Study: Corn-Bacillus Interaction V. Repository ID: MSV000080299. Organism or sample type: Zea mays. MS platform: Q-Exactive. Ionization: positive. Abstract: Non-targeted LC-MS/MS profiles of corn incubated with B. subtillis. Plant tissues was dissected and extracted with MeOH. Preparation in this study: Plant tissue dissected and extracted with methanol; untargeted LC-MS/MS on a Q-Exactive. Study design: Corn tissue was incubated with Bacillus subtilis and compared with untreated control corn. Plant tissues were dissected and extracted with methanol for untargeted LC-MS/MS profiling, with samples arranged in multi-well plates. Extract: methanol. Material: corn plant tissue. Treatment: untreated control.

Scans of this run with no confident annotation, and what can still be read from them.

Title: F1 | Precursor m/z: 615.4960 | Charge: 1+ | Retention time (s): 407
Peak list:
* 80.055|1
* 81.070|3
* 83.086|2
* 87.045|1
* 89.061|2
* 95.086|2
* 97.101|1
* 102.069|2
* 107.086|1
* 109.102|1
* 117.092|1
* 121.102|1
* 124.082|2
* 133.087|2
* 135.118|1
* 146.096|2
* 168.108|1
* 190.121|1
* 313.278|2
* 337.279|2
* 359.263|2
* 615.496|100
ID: Main product ions: 97.101 C7H13+, 95.086 C7H11+, 83.086 C6H11+, 81.070 C6H9+. Tentative composition C37H68NaO5+.

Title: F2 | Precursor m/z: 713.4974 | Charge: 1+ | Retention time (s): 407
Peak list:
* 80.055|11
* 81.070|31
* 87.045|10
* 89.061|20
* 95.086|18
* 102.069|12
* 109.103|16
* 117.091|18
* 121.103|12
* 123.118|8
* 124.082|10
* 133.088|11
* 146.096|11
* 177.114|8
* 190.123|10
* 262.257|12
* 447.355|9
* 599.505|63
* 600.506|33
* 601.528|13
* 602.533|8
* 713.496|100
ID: Small ions: 95.086 C7H11+, 89.061 C4H9O2+, 81.070 C6H9+. Often a marker: 89.061 (polyethylene glycol unit); isomers are possible.

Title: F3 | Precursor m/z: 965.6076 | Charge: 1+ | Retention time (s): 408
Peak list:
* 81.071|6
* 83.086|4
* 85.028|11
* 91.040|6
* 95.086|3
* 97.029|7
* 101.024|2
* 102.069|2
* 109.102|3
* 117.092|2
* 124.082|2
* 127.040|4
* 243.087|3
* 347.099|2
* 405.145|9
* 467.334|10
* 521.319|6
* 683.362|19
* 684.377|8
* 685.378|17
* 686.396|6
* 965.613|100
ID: Tentative composition C51H91NaO13P+. This scan alone may not settle the call. Confidence 0.73.

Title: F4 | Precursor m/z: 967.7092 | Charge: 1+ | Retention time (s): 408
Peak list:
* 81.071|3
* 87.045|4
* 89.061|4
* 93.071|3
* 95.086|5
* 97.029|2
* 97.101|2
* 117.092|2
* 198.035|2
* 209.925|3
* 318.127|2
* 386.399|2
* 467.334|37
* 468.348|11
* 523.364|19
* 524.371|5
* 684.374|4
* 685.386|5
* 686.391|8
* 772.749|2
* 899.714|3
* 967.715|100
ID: Small ions: 95.086 C7H11+, 89.061 C4H9O2+, 87.045 C4H7O2+.

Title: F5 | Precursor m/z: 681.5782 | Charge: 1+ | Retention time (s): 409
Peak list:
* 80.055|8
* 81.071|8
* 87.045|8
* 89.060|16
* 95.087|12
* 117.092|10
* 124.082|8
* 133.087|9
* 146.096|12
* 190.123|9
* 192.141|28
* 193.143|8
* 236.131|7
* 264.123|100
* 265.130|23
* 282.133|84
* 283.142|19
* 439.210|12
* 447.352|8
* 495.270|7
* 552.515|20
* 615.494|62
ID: Small ions: 117.092 C6H13O2+, 95.087 C7H11+, 89.060 C4H9O2+. Often a marker: 89.060 (polyethylene glycol unit); isomers are possible.

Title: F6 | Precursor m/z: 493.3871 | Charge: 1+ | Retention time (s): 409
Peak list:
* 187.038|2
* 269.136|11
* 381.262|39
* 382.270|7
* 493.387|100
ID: Fragment formulas: 381.262 C20H38NaO5+, 269.136 C12H22NaO5+. Ion C28H54NaO5+, likely [M+Na]+ of C28H54O5; structure open. Confidence 0.83.
Ranked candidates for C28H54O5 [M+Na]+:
  2-ethylhexyl 6-[6-(2-ethylhexoxy)-6-oxohexoxy]hexanoate, CCCCC(CC)COC(=O)CCCCCOCCCCCC(=O)OCC(CC)CCCC, p=0.21
  CCCCC(CC)COC(=O)CC(OCC(CC)CCCC)C(=O)OCC(CC)CCCC (in silico), p=0.03
  something else, p=0.76

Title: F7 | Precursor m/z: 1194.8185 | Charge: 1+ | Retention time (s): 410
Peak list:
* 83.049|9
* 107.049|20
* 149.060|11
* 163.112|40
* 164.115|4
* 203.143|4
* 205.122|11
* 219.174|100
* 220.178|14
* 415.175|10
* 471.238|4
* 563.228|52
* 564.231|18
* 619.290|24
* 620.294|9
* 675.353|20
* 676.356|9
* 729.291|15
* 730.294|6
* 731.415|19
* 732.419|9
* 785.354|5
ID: Assigned ions: 219.174 C15H23O+, 163.112 C11H15O+. Likely Antioxidant 1010, CC(C)(C)c1cc(CCC(=O)OCC(COC(=O)CCc2cc(C(C)(C)C)c(O)c(C(C)(C)C)c2)(COC(=O)CCc2cc(C(C)(C)C)c(O)c(C(C)(C)C)c2)COC(=O)CCc2cc(C(C)(C)C)c(O)c(C(C)(C)C)c2)cc(C(C)(C)C)c1O (C73H108O12, [M+NH4]+). Confidence 0.84.
Ranked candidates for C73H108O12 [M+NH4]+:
  Antioxidant 1010, CC(C)(C)c1cc(CCC(=O)OCC(COC(=O)CCc2cc(C(C)(C)C)c(O)c(C(C)(C)C)c2)(COC(=O)CCc2cc(C(C)(C)C)c(O)c(C(C)(C)C)c2)COC(=O)CCc2cc(C(C)(C)C)c(O)c(C(C)(C)C)c2)cc(C(C)(C)C)c1O, p=0.84
  something else, p=0.16

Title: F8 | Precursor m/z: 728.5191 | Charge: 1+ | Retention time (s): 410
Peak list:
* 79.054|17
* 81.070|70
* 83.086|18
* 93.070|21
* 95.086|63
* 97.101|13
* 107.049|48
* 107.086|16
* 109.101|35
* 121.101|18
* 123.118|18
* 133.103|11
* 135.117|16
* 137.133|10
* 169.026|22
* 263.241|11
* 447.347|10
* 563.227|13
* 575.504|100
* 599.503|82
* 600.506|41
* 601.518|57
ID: Main product ions: 599.503 C39H67O4+, 575.504 C37H67O4+, 95.086 C7H11+, 81.070 C6H9+. [M+NH4]+ of C40H71O8P; a weak lead is CCCCCC=CCC=CCCCCCCCC(=O)OCC(COP(=O)(O)OC)OC(=O)CCCCCCCC=CCC=CCCCCC or something close to it. Confidence 0.69.
Ranked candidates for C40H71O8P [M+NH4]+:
  CCCCCC=CCC=CCCCCCCCC(=O)OCC(COP(=O)(O)OC)OC(=O)CCCCCCCC=CCC=CCCCCC, p=0.69
  CCC=CCC=CCC=CCCCCCCCCCC(=O)OC(COC(=O)CCCCCCCC=CCCCCCC)COP(=O)(O)OC, p=0.03
  something else, p=0.28
